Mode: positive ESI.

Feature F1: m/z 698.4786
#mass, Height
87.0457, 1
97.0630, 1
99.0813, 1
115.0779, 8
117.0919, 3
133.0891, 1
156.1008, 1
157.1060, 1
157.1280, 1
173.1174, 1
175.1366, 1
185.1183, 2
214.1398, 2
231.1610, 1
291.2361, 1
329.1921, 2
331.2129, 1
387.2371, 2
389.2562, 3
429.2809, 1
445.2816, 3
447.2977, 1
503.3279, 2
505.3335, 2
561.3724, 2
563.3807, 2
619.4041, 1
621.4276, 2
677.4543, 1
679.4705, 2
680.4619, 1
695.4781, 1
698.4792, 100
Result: Tentative composition C38H69NO8P+. A better scan would help confirm this. RT = 549 s

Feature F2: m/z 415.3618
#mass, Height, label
95.0874, 12, C7H11+
109.1020, 12, C8H13+
119.0866, 5, C9H11+
121.1073, 5, 
125.0613, 6, C7H9O2+
133.1021, 6, C10H13+
147.1170, 5, C11H15+
149.0977, 5, C10H13O+
157.0967, 5, 
159.1182, 9, C12H15+
161.1008, 5, 
163.1139, 6, C11H15O+
171.1243, 5, 
175.1143, 7, C12H15O+
197.1351, 6, C15H17+
379.3398, 16, C28H43+ loss of 2 H2O
397.3507, 24, C28H45O+ loss of H2O
413.3221, 5, 
415.3619, 100, precursor
Result: Likely formula C28H46O2 ([M+H]+, ion C28H47O2+). A better scan would help confirm this. RT = 550 s.
Candidates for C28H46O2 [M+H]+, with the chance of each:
  CC(C)C(C)CCC(C)C1CCC2C3C(C=O)=C4CC(O)CCC4(C)C3CCC12C 0.19
  C=C1C(=CC=C2CCCC3(C)C2CCC3C(C)CCC(C)C(C)C)CC(O)CC1O 0.18
  CCC(CCCC1CCC2C3C(=O)C=C4CC(O)CCC4(C)C3CCC12C)C(C)C 0.05
  CC(CCCC(C)(C)C)C1CCC2C3C(=O)C=C4CC(O)CCC4(C)C3CCC12C 0.04
  7-Ketocampesterol, CC(C)C(C)CCC(C)C1CCC2C3C(=O)C=C4CC(O)CCC4(C)C3CCC12C 0.03
  none of these 0.51

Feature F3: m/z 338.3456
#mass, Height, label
69.0721, 40, C5H9+
71.0872, 20, C5H11+
79.0564, 15, C6H7+
81.0725, 42, 
83.0875, 89, C6H11+
85.1034, 26, C6H13+
86.0627, 23, 
93.0716, 48, C7H9+
95.0874, 73, C7H11+
97.0661, 68, C6H9O+
97.1028, 100, C7H13+
100.0773, 70, C5H10NO+
107.0867, 56, C8H11+
109.1032, 47, C8H13+
111.0819, 63, C7H11O+
111.1183, 49, C8H15+
114.0931, 68, C6H12NO+
121.1025, 68, C9H13+
123.1182, 20, C9H15+
125.0981, 59, C8H13O+
128.1083, 56, C7H14NO+
135.1192, 79, C10H15+
139.1136, 42, C9H15O+
142.1247, 36, C8H16NO+
149.1346, 80, C11H17+
153.1285, 35, C10H17O+
156.1395, 26, C9H18NO+
163.1499, 43, C12H19+
167.1447, 19, C11H19O+
170.1567, 15, C10H20NO+
177.1653, 28, C13H21+
205.1968, 17, 
296.3346, 19, C20H42N+ loss of C2H2O
303.3094, 43, C22H39+ loss of H2O + NH3
321.3199, 42, C22H41O+ loss of NH3
338.3444, 80, precursor
Result: A weak lead: FA 22:1 amide, C22H43NO, [M+H]+. RT = 553 s

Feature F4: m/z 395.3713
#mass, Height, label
81.0718, 24, C6H9+
91.0562, 11, C7H7+
95.0872, 17, C7H11+
105.0731, 19, 
107.0873, 24, C8H11+
109.1032, 26, C8H13+
117.0701, 11, C9H9+
119.0870, 13, C9H11+
121.1020, 13, C9H13+
123.1189, 13, C9H15+
131.0881, 24, 
133.1032, 40, C10H13+
135.1180, 18, C10H15+
137.1334, 8, C10H17+
145.1024, 100, C11H13+
146.1068, 14, 
147.1185, 35, C11H15+
148.1206, 8, 
149.1327, 11, C11H17+
157.1027, 21, C12H13+
159.1185, 91, C12H15+
160.1236, 12, 
161.1337, 21, C12H17+
163.1498, 12, C12H19+
171.1193, 8, C13H15+
173.1346, 28, C13H17+
185.1340, 12, C14H17+
187.1502, 9, C14H19+
199.1493, 31, C15H19+
201.1692, 8, 
213.1655, 14, C16H21+
215.1816, 9, C16H23+
241.1965, 10, C18H25+
255.2120, 10, C19H27+
275.2755, 10, C20H35+
395.3715, 99, precursor
Result: Likely formula C29H50O2 ([M+H-2H2O]+, ion C29H47+). Likely class: Steroids and steroid derivatives. RT = 555 s

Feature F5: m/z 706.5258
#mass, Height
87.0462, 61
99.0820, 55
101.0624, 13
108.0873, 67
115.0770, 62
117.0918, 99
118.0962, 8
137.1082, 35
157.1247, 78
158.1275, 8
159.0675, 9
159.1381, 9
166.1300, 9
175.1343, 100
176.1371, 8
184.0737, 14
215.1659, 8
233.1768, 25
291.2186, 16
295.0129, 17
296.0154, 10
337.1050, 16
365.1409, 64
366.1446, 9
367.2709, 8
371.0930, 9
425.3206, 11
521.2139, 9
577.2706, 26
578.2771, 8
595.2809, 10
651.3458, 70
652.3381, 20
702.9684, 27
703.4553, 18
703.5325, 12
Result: Small ions: 157.1247 C9H17O2+, 87.0462 C4H7O2+. RT = 557 s

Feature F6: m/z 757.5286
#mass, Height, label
81.0338, 1, C5H5O+
87.0457, 1, C4H7O2+
99.0821, 1, C6H11O+
115.0766, 1, C6H11O2+
117.0916, 4, C6H13O2+
157.1053, 2, 
175.1340, 3, C9H19O3+
176.1387, 1, 
184.0748, 4, 
186.1260, 2, C11H17NNa+
215.1496, 1, 
233.1772, 2, 
244.1681, 1, 
255.1609, 1, 
273.1884, 1, C18H25O2+
313.2002, 1, 
331.2112, 1, 
371.2409, 1, 
387.2370, 1, 
389.2536, 5, 
447.2965, 6, 
448.3072, 1, 
505.3391, 4, 
506.3443, 1, 
561.3606, 1, 
563.3839, 4, 
564.3868, 2, 
619.4095, 1, 
621.4274, 4, 
622.4290, 1, 
679.4677, 3, 
680.4709, 1, 
737.5063, 2, 
738.5126, 1, 
757.5292, 100, precursor
Result: Tentative composition C42H75N2NaO6P+. This ion alone may not settle the call. RT = 564 s

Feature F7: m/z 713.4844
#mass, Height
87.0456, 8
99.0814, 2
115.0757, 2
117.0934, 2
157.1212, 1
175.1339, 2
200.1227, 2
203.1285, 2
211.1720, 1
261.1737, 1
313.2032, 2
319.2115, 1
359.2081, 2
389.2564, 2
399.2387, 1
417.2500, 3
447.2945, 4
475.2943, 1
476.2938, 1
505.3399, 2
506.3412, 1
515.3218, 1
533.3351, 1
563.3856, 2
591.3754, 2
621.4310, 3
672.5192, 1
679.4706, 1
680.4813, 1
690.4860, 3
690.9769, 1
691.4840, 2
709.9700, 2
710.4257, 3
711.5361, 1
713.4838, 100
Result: Small ions: 117.0934 C6H13O2+, 87.0456 C4H7O2+. RT = 565 s

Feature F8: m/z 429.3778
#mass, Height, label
81.0722, 4, 
93.0719, 4, C7H9+
95.0877, 8, C7H11+
107.0867, 3, C8H11+
109.1026, 5, C8H13+
119.0877, 3, C9H11+
121.1027, 3, C9H13+
125.0618, 3, C7H9O2+
133.1035, 4, C10H13+
135.1187, 5, C10H15+
137.1336, 3, C10H17+
145.1020, 6, C11H13+
147.1179, 5, C11H15+
149.0976, 3, C10H13O+
149.1330, 4, C11H17+
157.1033, 4, C12H13+
159.1189, 11, C12H15+
161.0960, 4, C11H13O+
161.1347, 4, C12H17+
163.1129, 6, C11H15O+
163.1507, 3, C12H19+
171.1194, 4, C13H15+
173.1344, 4, C13H17+
175.1131, 16, C12H15O+
189.1303, 3, C13H17O+
211.1511, 3, C16H19+
215.1457, 4, C15H19O+
229.1616, 3, C16H21O+
253.1979, 4, 
271.2079, 4, C19H27O+
331.3017, 3, C23H39O+ loss of C6H10O
393.3551, 15, C29H45+ loss of 2 H2O
394.3598, 4, 
411.3664, 22, C29H47O+ loss of H2O
412.3701, 7, 
429.3770, 100, precursor
Result: [M+H]+ of C29H48O2; a weak lead is CCC(CCC(C)C1CCC2C3C(=O)C=C4CC(O)CCC4(C)C3CCC12C)C(C)C or something close to it. Likely class: Steroids and steroid derivatives. RT = 566 s.
Candidates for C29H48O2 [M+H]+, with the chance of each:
  CCC(CCC(C)C1CCC2C3C(=O)C=C4CC(O)CCC4(C)C3CCC12C)C(C)C 0.24
  6alpha-hydroxystigmast-4-en-3-one, CCC(CCC(C)C1CCC2C3CC(O)C4=CC(=O)CCC4(C)C3CCC12C)C(C)C 0.10
  CCC(CCC(C)C1CCC2C3C(C=O)=C4CC(O)CCC4(C)C3CCC12C)C(C)C 0.05
  none of these 0.61

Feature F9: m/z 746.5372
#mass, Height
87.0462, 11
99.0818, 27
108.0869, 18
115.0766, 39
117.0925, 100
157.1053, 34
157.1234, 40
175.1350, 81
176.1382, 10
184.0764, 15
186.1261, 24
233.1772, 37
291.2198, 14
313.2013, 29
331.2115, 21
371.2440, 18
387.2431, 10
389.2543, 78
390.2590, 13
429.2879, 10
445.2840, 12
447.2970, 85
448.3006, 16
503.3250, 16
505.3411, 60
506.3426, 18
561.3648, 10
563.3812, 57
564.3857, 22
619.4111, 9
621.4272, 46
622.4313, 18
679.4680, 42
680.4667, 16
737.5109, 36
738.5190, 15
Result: Small ions: 87.0462 C4H7O2+. Ranked ion formulas (unconfirmed): C40H76NO11+ (88% of fragment height). RT = 567 s

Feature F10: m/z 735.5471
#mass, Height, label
59.0521, 5, 
79.0672, 7, 
83.0884, 3, 
87.0458, 39, C4H7O2+
97.0671, 4, C6H9O+
99.0826, 29, C6H11O+
101.0623, 4, 
101.0966, 10, C6H13O+
108.0875, 67, 
109.0902, 4, 
115.0771, 43, C6H11O2+
116.0818, 4, 
117.0922, 100, C6H13O2+
118.0963, 5, 
133.0885, 4, 
137.1088, 27, 
157.1235, 40, C9H17O2+
158.1283, 4, 
159.1401, 10, C9H19O2+
166.1307, 16, 
173.1183, 5, C9H17O3+
175.1342, 69, C9H19O3+
176.1377, 7, 
184.0750, 17, 
193.1461, 4, 
233.1764, 35, 
234.1808, 5, 
251.1853, 4, 
291.2181, 9, 
292.2236, 4, 
309.2282, 10, 
310.2353, 4, 
349.2614, 4, 
367.2750, 16, 
368.2743, 4, 
425.3122, 9, C20H46N2O5P+
Result: Tentative composition C42H76N2O6P+. A better scan would help confirm this. RT = 567 s

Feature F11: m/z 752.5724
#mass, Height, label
81.0336, 16, C5H5O+
99.0827, 37, C6H11O+
115.0766, 80, C6H11O2+
117.0919, 100, C6H13O2+
156.0970, 16, 
157.1048, 39, 
157.1242, 33, C9H17O2+
175.1345, 98, C9H19O3+
185.1187, 16, C10H17O3+
186.1255, 47, C8H16N3O2+
215.1472, 25, 
233.1766, 55, 
255.1596, 18, 
313.2028, 25, 
331.2149, 25, 
371.2448, 17, 
387.2415, 24, 
389.2551, 82, C19H38N2O4P+
445.2828, 32, C22H42N2O5P+
447.2974, 97, C22H44N2O5P+
448.3014, 20, 
503.3274, 19, C25H48N2O6P+
505.3389, 100, C25H50N2O6P+
506.3457, 26, 
561.3627, 25, 
563.3829, 78, C33H56O5P+
564.3892, 24, 
619.4031, 21, 
621.4264, 74, C36H62O6P+
622.4245, 19, C35H61NO6P+
677.4566, 14, 
679.4673, 59, 
680.4697, 20, 
737.5118, 42, 
738.5152, 17, 
749.4839, 15, 
Result: Tentative composition C42H79N3O6P+. This ion alone may not settle the call. RT = 570 s

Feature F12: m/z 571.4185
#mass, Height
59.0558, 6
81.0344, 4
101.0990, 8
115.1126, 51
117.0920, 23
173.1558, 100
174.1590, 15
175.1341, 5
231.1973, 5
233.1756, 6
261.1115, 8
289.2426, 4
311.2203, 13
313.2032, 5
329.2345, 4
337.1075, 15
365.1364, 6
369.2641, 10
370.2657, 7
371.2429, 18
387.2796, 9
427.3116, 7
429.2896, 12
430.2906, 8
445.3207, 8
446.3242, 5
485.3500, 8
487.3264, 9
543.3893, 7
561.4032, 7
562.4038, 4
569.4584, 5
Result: Ranked ion formulas (unconfirmed): C32H59O8+ (79% of fragment height). RT = 573 s

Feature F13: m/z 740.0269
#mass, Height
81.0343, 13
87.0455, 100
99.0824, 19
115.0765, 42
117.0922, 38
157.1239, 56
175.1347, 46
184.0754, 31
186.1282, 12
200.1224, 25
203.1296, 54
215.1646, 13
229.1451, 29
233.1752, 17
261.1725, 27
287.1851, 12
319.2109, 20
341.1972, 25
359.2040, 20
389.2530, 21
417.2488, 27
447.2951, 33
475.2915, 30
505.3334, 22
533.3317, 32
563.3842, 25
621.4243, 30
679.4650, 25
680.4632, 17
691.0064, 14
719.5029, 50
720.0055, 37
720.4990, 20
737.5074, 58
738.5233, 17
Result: Small ions: 99.0824 C6H11O+, 87.0455 C4H7O2+. RT = 574 s

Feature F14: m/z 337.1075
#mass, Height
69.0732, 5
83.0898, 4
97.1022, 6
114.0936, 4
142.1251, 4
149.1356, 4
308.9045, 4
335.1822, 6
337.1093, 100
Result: Tentative composition C18H18NaO5+. A better scan would help confirm this. RT = 579 s

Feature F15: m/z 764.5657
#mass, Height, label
59.0526, 5, 
79.0672, 7, 
87.0449, 33, C4H7O2+
97.0665, 6, C6H9O+
99.0821, 30, C6H11O+
101.0623, 4, 
101.0985, 7, 
108.0870, 60, 
115.0768, 52, C6H11O2+
116.0795, 6, 
117.0924, 100, C6H13O2+
118.0956, 4, 
137.1089, 31, 
157.1241, 37, C9H17O2+
158.1269, 6, 
159.1387, 5, C9H19O2+
166.1299, 14, 
173.1203, 7, 
175.1343, 96, C9H19O3+
176.1367, 8, 
184.0755, 10, 
185.0803, 4, 
193.1460, 5, C9H21O4+
195.1519, 7, 
215.1643, 5, C12H23O3+
231.1602, 4, C12H23O4+
233.1763, 39, C12H25O4+
234.1775, 4, 
251.1877, 5, 
291.2171, 11, 
309.2300, 10, 
310.2374, 4, 
337.1034, 4, 
349.2603, 4, 
367.2726, 12, 
425.3145, 8, 
Result: Tentative composition C44H79NO7P+. A better scan would help confirm this. RT = 579 s

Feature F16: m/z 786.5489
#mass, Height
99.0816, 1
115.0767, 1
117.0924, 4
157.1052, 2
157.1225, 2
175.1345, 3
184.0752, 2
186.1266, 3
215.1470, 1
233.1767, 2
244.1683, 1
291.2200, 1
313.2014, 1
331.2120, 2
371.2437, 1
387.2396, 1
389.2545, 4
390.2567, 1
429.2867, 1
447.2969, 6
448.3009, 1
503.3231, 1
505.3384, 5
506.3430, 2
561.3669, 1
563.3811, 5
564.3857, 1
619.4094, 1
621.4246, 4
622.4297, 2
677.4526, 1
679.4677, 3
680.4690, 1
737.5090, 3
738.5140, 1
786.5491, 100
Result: Tentative composition C44H78NNaO7P+. This ion alone may not settle the call. RT = 581 s

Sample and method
Species: Homo sapiens
Instrument: maXis
Preparation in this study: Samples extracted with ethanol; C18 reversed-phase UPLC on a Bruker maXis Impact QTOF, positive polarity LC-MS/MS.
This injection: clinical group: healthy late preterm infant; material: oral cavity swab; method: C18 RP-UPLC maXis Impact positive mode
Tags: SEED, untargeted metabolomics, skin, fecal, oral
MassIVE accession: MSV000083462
